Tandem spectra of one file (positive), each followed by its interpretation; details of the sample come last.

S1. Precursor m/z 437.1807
57.070 14 C4H9+
74.097 100
75.100 14
83.050 14 C5H7O+
95.050 14 C6H7O+
135.080 12 C9H11O+
161.096 15 C11H13O+
201.091 12 C13H13O2+
227.106 14
267.137 13
Assignment: Tentative composition C22H29O9+. tR 300 s.

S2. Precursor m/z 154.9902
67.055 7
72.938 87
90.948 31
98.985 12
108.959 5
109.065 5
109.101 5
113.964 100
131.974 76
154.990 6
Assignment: Likely inorganic or metal-containing ion. tR 304 s.

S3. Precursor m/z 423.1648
74.097 100
107.086 15 C8H11+
109.065 17 C7H9O+
157.101 14 C12H13+
175.075 14 C11H11O2+
218.133 38
267.138 16 C18H19O2+ loss of C3H8O7
271.133 14 C17H19O3+ loss of C4H8O6
313.142 14
423.165 29 precursor
Assignment: Tentative composition C21H27O9+. tR 306 s.

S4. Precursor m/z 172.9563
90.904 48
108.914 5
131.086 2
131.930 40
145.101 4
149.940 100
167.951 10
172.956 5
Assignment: Likely inorganic or metal-containing ion. tR 306 s.

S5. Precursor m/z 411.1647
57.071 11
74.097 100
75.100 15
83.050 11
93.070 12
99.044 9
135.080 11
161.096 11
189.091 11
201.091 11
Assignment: Ion C20H27O9+, likely [M+H]+ of C20H26O9; structure open. Much of the strong signal is not assigned to this ion. tR 309 s.

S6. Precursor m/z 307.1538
105.070 63 C8H9+
145.102 73 C11H13+ loss of C6H10O5
159.117 82 C12H15+ loss of C5H8O5
173.097 82 C12H13O+ loss of C5H10O4
201.128 71 C14H17O+ loss of C3H6O4
215.106 67
218.124 72
243.138 100 C16H19O2+ loss of CH2O2 + H2O
261.148 90 C16H21O3+ loss of CH2O2
289.142 68
Assignment: Ion C17H23O5+, likely [M+H]+ of C17H22O5; structure open. tR 311 s.
Chance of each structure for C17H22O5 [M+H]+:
  Tenulin, CC1CC2OC(=O)C3(C)C2C(OC3(C)O)C2(C)C(=O)C=CC12, p=0.12
  none of these, p=0.88

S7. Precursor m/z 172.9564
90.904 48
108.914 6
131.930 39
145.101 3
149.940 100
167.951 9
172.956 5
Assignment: Likely inorganic or metal-containing ion. tR 311 s.

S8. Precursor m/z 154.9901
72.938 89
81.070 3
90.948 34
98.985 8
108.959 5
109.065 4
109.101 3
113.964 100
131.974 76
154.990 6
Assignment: Likely inorganic or metal-containing ion. tR 312 s.

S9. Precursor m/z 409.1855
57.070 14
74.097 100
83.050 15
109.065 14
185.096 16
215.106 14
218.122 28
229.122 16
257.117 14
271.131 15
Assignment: Tentative composition C21H29O8+. tR 312 s.

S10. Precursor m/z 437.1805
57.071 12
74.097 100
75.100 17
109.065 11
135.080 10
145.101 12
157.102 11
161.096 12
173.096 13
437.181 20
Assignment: Tentative composition C22H29O9+. A better scan would help confirm this. tR 312 s.

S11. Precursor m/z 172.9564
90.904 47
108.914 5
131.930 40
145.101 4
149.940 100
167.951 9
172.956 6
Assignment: Likely inorganic or metal-containing ion. tR 317 s.

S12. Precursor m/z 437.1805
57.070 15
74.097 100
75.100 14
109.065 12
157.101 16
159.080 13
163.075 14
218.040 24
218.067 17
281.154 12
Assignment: Tentative composition C22H29O9+. A better scan would help confirm this. tR 318 s.

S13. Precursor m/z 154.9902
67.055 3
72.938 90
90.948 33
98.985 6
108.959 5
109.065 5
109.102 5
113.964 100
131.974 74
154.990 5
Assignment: Likely inorganic or metal-containing ion. tR 318 s.

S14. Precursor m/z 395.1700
74.097 100
159.116 18 C12H15+
213.127 20
218.009 22
218.036 18
229.122 20 C15H17O2+ loss of C5H10O6
257.117 19 C16H17O3+ loss of C4H10O5
271.132 20
285.148 20
331.153 24
Assignment: Ion C20H27O8+, likely [M+H]+ of C20H26O8; structure open. A better scan would help confirm this. tR 319 s.
Chance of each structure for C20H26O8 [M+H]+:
  Glaucarubolone, CC1=CC(=O)C(O)C2(C)C1CC1OC(=O)C(O)C3C(C)C(O)C4(O)OCC13C42, p=0.08
  CC1COC2CC34C5CC(C(C)(C)C)C36C(OC(=O)C6O)OC4(C(=O)O5)C12O, p=0.03
  none of these, p=0.89

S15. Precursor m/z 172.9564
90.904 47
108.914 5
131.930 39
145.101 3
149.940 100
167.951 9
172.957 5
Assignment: Likely inorganic or metal-containing ion. tR 322 s.

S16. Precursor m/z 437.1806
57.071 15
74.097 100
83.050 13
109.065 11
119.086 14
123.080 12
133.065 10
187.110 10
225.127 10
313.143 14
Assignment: Tentative composition C22H29O9+. tR 323 s.

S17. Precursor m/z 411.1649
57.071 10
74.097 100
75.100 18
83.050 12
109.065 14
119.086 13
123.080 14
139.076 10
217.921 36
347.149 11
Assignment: Tentative composition C20H27O9+. Much of the strong signal is not assigned to this ion. tR 323 s.

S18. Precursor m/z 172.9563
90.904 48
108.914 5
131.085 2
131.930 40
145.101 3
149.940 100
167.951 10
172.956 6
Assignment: Likely inorganic or metal-containing ion. tR 328 s.

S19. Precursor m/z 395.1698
74.097 100
105.070 20 C8H9+
107.086 21 C8H11+
135.080 17 C9H11O+
171.117 17 C13H15+
173.096 19 C12H13O+
211.112 18 C15H15O+ loss of C5H12O7
215.107 17 C14H15O2+ loss of C6H12O6
225.127 19
285.148 21
Assignment: Ion C20H27O8+, likely [M+H]+ of C20H26O8; structure open. tR 330 s.
Chance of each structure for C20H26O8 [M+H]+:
  Glaucarubolone, CC1=CC(=O)C(O)C2(C)C1CC1OC(=O)C(O)C3C(C)C(O)C4(O)OCC13C42, p=0.13
  CC1=CC(=O)CC2(C)C1CC1OC(=O)C(O)C3(O)C4(C)OCC13C2C(O)C4O, p=0.03
  none of these, p=0.84

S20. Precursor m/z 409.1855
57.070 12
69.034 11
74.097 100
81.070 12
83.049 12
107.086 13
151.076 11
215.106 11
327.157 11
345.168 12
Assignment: Ion C21H29O8+, likely [M+H]+ of C21H28O8; structure open. tR 334 s.

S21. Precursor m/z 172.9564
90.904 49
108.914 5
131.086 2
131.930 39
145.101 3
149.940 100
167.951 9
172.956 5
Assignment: Likely inorganic or metal-containing ion. tR 335 s.

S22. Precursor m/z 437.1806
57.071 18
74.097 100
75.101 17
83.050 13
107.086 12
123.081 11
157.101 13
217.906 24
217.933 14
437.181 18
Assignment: The ion is C22H29O9+. A better scan would help confirm this. Much of the strong signal is not assigned to this ion. tR 336 s.

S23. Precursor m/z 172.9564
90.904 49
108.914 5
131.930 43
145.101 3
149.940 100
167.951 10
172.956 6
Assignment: Likely inorganic or metal-containing ion. tR 341 s.

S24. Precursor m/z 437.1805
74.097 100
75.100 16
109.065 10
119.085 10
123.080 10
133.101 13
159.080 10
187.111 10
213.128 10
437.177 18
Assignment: Tentative composition C22H29O9+. Much of the strong signal is not assigned to this ion. tR 342 s.

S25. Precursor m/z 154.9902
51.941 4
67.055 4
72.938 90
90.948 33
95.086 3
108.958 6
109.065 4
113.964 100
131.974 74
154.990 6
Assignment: Likely inorganic or metal-containing ion. tR 344 s.

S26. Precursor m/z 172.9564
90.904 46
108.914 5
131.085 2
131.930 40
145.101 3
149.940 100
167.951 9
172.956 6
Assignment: Likely inorganic or metal-containing ion. tR 352 s.

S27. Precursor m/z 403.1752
74.097 100
145.101 15 C11H13+
157.102 14 C12H13+
183.116 13 C14H15+
255.136 15
297.148 14
311.165 14 C20H23O3+ loss of C2H4O4
339.158 17
385.165 17 C22H25O6+ loss of H2O
403.177 71 precursor
Assignment: The ion is C22H27O7+. tR 356 s.

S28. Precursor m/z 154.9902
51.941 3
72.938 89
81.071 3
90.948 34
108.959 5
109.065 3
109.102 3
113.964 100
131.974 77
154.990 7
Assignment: Likely inorganic or metal-containing ion. tR 357 s.

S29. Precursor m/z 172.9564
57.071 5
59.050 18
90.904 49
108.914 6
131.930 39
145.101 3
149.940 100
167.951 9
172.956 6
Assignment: Likely inorganic or metal-containing ion. tR 358 s.

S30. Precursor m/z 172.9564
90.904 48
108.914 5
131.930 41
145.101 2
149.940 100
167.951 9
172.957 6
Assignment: Likely inorganic or metal-containing ion. tR 363 s.

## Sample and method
Source given for the study: environmental samples
Mass spectrometer: Q Exactive
This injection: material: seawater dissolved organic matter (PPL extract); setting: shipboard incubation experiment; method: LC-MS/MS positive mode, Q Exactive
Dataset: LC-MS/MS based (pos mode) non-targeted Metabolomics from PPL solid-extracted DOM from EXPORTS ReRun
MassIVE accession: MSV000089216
